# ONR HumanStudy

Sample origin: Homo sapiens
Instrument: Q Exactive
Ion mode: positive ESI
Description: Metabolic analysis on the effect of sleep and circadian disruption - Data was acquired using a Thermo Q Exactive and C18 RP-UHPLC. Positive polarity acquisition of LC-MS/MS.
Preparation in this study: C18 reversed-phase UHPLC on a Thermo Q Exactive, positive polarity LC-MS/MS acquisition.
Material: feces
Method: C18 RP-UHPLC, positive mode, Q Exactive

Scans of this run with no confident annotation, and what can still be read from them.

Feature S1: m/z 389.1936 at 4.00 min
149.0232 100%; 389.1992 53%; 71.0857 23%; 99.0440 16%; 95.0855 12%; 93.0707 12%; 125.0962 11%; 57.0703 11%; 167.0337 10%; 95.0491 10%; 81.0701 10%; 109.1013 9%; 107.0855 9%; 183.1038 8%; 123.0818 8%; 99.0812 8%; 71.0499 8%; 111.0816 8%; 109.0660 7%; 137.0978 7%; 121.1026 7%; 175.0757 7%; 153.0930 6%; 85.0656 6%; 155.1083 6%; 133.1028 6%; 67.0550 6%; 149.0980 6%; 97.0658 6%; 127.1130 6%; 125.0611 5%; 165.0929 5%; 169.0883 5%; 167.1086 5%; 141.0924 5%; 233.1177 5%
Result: By mass alone: 95.0855 C7H11+, 93.0707 C7H9+, 71.0857 C5H11+.

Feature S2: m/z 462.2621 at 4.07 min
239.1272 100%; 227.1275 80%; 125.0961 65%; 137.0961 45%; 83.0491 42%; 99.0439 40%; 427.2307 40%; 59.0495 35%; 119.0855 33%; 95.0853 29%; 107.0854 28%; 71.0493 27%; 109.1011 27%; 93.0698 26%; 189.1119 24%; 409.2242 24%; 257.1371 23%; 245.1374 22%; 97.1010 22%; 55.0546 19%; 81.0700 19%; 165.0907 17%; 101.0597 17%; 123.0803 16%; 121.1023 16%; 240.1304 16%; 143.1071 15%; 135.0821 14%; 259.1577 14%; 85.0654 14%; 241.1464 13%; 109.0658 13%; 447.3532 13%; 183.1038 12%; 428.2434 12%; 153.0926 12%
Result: By mass alone: 119.0855 C9H11+, 95.0853 C7H11+, 59.0495 C3H7O+.

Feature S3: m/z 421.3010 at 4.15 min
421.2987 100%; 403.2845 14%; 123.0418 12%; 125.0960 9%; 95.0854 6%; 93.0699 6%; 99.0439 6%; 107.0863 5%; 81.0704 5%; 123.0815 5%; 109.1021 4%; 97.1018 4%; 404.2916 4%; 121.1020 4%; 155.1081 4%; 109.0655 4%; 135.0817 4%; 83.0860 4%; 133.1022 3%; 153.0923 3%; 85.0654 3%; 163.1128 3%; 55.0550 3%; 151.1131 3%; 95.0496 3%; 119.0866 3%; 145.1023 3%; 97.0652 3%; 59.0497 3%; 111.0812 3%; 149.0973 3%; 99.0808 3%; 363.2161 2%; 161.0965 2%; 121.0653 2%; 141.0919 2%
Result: By mass alone: 107.0863 C8H11+, 95.0854 C7H11+, 93.0699 C7H9+.

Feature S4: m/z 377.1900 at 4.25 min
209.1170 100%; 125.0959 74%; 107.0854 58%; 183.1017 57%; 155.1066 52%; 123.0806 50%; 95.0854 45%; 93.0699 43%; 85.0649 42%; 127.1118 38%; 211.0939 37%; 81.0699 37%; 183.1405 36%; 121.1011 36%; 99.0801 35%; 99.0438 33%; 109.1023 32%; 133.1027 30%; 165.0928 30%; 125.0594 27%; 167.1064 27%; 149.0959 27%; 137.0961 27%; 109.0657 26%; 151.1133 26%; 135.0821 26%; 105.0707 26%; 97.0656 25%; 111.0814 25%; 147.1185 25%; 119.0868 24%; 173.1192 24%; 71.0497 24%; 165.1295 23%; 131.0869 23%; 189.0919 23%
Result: By mass alone: 107.0854 C8H11+, 95.0854 C7H11+, 93.0699 C7H9+.

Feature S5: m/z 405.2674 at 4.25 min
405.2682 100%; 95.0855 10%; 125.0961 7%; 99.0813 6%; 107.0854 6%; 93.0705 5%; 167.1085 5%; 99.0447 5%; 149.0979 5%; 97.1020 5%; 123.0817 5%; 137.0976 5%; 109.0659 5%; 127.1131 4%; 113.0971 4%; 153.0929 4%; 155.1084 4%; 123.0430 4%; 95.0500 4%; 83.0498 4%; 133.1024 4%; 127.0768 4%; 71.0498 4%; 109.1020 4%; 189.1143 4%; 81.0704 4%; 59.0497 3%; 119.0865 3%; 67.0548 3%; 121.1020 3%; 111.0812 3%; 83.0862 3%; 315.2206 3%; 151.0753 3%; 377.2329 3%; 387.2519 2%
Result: By mass alone: 107.0854 C8H11+, 99.0813 C6H11O+, 95.0855 C7H11+.

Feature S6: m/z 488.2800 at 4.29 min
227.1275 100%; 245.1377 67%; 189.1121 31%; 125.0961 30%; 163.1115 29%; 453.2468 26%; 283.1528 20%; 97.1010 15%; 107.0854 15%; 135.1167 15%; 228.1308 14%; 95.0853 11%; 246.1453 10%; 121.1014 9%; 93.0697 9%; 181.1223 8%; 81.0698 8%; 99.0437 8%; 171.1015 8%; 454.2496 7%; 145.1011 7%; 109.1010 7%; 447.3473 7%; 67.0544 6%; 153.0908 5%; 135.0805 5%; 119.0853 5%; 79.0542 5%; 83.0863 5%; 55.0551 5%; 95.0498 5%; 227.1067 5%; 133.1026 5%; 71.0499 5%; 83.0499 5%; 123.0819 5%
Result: By mass alone: 135.1167 C10H15+, 107.0854 C8H11+, 97.1010 C7H13+.

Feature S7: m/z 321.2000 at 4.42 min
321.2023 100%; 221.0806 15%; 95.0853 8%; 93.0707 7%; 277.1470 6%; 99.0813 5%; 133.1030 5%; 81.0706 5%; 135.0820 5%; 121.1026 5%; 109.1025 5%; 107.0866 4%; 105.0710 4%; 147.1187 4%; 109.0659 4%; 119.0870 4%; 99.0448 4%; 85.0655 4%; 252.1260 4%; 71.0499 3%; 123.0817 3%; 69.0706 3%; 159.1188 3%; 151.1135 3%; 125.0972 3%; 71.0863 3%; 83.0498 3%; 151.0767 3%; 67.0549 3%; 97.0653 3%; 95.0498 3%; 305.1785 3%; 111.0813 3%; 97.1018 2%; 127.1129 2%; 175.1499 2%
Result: By mass alone: 99.0813 C6H11O+, 95.0853 C7H11+, 93.0707 C7H9+.

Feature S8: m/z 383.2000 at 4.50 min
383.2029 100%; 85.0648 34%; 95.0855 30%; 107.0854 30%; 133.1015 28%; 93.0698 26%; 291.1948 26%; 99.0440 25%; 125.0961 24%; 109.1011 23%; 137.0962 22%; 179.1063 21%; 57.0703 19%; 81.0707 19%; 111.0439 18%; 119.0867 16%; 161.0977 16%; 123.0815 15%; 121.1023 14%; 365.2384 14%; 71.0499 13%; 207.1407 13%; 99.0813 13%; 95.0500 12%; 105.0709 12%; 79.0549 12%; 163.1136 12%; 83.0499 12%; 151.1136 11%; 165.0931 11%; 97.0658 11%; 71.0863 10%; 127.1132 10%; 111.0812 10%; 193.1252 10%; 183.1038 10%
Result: By mass alone: 133.1015 C10H13+, 107.0854 C8H11+, 95.0855 C7H11+.

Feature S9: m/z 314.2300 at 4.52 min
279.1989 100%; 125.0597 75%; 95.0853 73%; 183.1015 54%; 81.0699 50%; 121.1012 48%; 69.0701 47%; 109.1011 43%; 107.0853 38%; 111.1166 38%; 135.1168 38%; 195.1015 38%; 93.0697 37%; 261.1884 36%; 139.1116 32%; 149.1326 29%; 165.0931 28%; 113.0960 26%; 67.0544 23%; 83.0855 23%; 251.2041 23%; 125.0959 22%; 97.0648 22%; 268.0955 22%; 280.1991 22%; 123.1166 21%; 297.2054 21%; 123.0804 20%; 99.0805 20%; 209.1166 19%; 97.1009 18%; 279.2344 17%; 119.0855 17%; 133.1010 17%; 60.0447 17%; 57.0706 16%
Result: Tentative composition C17H32NO4+.

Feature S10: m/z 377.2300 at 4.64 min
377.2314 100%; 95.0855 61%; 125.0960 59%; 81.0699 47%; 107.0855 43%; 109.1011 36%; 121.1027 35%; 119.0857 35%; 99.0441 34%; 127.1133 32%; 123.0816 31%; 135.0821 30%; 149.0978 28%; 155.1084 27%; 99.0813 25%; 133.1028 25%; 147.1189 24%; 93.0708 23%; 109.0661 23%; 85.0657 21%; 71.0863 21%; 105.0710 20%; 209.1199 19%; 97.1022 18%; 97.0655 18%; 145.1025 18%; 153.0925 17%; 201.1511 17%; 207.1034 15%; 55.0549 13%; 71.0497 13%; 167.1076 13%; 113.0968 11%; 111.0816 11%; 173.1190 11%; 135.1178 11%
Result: By mass alone: 107.0855 C8H11+, 95.0855 C7H11+, 81.0699 C6H9+.

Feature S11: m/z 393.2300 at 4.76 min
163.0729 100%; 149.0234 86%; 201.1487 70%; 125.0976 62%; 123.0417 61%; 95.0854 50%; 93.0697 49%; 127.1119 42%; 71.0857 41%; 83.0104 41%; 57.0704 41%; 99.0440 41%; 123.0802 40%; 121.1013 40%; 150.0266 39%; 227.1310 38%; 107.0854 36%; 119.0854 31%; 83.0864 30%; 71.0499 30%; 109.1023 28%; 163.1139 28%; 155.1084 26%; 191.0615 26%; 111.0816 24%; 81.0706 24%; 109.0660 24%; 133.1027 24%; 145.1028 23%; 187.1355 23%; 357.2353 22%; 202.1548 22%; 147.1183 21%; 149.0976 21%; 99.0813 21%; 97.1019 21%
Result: By mass alone: 95.0854 C7H11+, 93.0697 C7H9+, 71.0857 C5H11+.

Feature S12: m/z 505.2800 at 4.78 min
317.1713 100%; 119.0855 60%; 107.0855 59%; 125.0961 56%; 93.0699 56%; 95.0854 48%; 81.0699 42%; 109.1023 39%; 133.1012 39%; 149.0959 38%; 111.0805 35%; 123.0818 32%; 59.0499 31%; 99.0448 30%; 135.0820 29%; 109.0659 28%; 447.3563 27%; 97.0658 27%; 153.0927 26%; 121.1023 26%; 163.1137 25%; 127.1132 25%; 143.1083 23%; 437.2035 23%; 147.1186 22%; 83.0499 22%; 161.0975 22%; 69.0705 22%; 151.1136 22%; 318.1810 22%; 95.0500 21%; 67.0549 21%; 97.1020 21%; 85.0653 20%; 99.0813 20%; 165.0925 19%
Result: By mass alone: 119.0855 C9H11+, 107.0855 C8H11+, 93.0699 C7H9+.

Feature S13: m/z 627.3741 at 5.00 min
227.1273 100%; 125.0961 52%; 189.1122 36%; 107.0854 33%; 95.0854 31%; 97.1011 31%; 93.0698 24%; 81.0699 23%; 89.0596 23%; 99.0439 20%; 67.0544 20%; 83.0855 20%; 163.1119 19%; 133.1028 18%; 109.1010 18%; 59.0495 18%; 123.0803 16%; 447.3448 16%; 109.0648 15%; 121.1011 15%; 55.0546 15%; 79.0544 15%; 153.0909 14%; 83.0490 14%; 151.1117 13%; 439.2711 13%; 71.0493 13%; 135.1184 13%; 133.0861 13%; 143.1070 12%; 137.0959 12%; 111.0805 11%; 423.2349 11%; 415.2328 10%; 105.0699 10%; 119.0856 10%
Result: Formula candidates: C33H55O11+ 0.23. By mass alone: 107.0854 C8H11+, 97.1011 C7H13+, 95.0854 C7H11+.

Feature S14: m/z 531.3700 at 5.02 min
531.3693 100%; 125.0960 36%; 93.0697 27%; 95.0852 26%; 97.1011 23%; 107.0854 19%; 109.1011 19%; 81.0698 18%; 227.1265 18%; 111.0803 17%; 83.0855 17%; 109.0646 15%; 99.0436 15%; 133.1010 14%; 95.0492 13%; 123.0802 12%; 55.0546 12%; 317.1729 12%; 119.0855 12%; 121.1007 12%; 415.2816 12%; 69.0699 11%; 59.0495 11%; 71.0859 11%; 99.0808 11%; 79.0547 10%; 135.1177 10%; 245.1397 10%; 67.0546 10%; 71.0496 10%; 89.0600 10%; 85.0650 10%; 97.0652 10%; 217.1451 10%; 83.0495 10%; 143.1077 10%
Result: Formula candidates: C32H51O6+ 0.36. By mass alone: 97.1011 C7H13+, 95.0852 C7H11+, 93.0697 C7H9+.

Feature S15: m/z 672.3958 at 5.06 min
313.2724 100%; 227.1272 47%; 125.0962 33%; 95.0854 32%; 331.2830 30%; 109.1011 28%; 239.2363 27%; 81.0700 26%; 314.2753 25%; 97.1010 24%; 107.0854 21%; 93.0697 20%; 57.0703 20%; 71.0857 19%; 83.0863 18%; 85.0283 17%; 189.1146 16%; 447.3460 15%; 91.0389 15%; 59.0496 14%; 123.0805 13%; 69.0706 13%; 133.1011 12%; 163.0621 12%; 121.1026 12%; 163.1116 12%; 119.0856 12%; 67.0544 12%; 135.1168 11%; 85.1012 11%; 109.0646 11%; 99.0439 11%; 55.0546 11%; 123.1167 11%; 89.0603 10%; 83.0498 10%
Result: Formula candidates: C34H58NO12+ 0.21. By mass alone: 109.1011 C8H13+, 95.0854 C7H11+, 81.0700 C6H9+.

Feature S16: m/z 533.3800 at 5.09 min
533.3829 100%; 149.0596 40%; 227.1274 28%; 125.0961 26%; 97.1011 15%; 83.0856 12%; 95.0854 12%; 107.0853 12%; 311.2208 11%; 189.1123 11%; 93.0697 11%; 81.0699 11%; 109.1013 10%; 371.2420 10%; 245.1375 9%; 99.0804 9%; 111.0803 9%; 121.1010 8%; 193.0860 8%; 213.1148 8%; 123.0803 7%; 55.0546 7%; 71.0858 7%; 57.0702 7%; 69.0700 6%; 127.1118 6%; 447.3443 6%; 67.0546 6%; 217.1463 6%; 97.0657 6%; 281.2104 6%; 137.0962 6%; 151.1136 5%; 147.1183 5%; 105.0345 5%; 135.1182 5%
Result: Formula candidates: C27H53N2O8+ 0.19; C32H53O6+ 0.08. By mass alone: 97.1011 C7H13+, 95.0854 C7H11+, 83.0856 C6H11+.
